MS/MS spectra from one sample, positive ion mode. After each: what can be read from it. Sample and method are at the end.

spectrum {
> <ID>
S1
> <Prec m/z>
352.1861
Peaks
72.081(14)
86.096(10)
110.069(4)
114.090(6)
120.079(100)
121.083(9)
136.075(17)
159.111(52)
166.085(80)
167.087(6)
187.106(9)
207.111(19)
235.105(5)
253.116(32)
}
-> Peaks explained: 166.085 C9H12NO2+, 159.111 C7H15N2O2+, 120.079 C8H10N+. Tentatively Val-Ser-Phe, CC(C)C(N)C(=O)NC(CO)C(=O)NC(Cc1ccccc1)C(=O)O or a related isomer (C17H25N3O5, [M+H]+). Class: Polypeptides. Confidence 0.60. RT 2.8 min.
Possible structures for C17H25N3O5 [M+H]+ (probability): Val-Ser-Phe, CC(C)C(N)C(=O)NC(CO)C(=O)NC(Cc1ccccc1)C(=O)O: 0.60; Ser-Val-Phe, CC(C)C(NC(=O)C(N)CO)C(=O)NC(Cc1ccccc1)C(=O)O: 0.03; none of these: 0.37

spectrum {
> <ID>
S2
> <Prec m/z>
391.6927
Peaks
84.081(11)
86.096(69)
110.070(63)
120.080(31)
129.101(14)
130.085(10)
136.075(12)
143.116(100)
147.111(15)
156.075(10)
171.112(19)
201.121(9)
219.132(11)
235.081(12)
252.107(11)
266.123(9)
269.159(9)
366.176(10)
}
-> By mass alone: 86.096 C5H12N+, 84.081 C5H10N+. RT 2.8 min.

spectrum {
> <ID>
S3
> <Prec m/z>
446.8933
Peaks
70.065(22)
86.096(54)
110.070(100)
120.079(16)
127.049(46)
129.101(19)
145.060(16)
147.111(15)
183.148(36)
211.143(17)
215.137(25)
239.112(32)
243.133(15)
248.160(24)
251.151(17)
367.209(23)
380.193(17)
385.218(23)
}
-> By mass alone: 86.096 C5H12N+, 70.065 C4H8N+. RT 2.9 min.

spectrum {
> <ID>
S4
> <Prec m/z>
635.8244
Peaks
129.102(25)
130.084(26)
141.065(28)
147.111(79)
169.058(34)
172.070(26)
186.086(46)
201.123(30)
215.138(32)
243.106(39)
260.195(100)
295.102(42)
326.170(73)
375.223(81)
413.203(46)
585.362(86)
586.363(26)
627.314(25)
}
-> Unassigned. RT 2.9 min.

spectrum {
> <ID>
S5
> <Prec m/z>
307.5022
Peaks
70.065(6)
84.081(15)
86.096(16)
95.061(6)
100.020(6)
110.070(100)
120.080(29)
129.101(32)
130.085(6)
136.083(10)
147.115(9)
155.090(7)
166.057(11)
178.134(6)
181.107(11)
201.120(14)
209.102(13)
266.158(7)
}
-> By mass alone: 86.096 C5H12N+, 84.081 C5H10N+, 70.065 C4H8N+. RT 2.9 min.

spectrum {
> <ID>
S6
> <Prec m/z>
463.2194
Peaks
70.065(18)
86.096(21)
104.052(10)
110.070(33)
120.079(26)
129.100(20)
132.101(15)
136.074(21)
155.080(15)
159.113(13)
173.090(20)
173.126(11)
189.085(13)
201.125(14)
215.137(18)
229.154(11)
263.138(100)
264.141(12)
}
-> Ion formula probably C22H31N4O7+. Confidence 0.72. RT 2.9 min.
Possible structures for C22H30N4O7 [M+H]+ (probability): CC(NC(=O)C(N)CCC(=O)O)C(=O)N1CCCC1C(=O)NC(Cc1ccccc1)C(=O)O (in silico): 0.15; CC(N)C(=O)NC(CCC(=O)O)C(=O)N1CCCC1C(=O)NC(Cc1ccccc1)C(=O)O (in silico): 0.03; none of these: 0.82

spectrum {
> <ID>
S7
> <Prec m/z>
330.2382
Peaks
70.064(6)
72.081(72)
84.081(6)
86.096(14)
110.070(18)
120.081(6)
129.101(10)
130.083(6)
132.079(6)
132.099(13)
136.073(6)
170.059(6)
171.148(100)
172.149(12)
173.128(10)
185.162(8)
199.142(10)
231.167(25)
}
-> Fragments: 171.148 C9H19N2O+, 72.081 C4H10N+. Likely formula C16H31N3O4 ([M+H]+, ion C16H32N3O4+). Confidence 0.90. RT 2.9 min.
Possible structures for C16H31N3O4 [M+H]+ (probability): Val-Val-Leu, CC(C)CC(NC(=O)C(NC(=O)C(N)C(C)C)C(C)C)C(=O)O: 0.29; Val-Val-Ile, CCC(C)C(NC(=O)C(NC(=O)C(N)C(C)C)C(C)C)C(=O)O: 0.18; none of these: 0.53

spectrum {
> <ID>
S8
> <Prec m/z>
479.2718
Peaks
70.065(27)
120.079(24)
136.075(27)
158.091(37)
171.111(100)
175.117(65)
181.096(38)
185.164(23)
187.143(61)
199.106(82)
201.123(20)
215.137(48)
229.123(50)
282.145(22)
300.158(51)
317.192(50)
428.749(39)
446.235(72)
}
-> By mass alone: 70.065 C4H8N+. Formula candidates: C25H39N2O7+, score 0.09. RT 2.9 min.

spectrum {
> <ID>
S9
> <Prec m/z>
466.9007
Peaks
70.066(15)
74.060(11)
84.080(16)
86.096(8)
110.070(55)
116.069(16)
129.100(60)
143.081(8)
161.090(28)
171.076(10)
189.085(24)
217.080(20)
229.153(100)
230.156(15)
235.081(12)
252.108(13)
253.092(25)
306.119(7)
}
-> By mass alone: 116.069 C5H10NO2+, 84.080 C5H10N+, 70.066 C4H8N+. RT 3.0 min.

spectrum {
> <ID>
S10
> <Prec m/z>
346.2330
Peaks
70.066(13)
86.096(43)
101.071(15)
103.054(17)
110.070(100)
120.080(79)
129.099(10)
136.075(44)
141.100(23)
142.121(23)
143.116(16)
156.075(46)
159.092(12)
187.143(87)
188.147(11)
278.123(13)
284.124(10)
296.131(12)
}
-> Likely formula C16H31N3O5 ([M+H]+, ion C16H32N3O5+). This scan alone may not settle the call. Confidence 0.90. RT 3.0 min.

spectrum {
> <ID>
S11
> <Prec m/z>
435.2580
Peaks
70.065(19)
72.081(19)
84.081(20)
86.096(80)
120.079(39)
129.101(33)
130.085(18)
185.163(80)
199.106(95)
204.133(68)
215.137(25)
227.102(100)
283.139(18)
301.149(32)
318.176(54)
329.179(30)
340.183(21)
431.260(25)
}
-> By mass alone: 86.096 C5H12N+, 84.081 C5H10N+, 70.065 C4H8N+. RT 3.0 min.

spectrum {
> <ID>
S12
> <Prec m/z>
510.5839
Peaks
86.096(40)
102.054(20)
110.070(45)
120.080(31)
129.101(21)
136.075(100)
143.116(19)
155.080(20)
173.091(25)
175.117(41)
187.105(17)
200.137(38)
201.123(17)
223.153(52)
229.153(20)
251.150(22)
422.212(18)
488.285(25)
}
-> By mass alone: 120.080 C8H10N+, 102.054 C4H8NO2+, 86.096 C5H12N+. RT 3.0 min.

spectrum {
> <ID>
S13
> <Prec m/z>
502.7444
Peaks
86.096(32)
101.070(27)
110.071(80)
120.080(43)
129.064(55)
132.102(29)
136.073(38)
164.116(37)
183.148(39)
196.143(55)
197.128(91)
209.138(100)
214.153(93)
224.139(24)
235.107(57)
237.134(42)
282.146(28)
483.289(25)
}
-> By mass alone: 101.070 C4H9N2O+, 86.096 C5H12N+. RT 3.0 min.

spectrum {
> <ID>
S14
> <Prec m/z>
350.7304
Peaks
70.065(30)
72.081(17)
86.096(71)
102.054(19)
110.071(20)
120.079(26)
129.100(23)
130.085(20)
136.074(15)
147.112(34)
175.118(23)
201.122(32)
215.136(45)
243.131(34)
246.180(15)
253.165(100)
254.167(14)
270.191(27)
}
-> By mass alone: 102.054 C4H8NO2+, 86.096 C5H12N+, 70.065 C4H8N+. RT 3.1 min.

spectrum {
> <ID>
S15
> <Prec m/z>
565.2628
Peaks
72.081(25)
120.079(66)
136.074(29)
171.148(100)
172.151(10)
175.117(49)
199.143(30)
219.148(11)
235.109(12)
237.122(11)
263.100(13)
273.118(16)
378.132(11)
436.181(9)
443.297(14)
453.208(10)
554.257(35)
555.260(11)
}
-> Ion formula probably C28H38N4NaO7+. Another ion of the same compound would help confirm this. Confidence 0.54. RT 3.1 min.

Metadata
Species: Mus musculus
Mass spectrometer: impact
Sample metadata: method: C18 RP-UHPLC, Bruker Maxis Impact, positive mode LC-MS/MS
Tags: GNPS, Metabolomics, mus musculus
Accession: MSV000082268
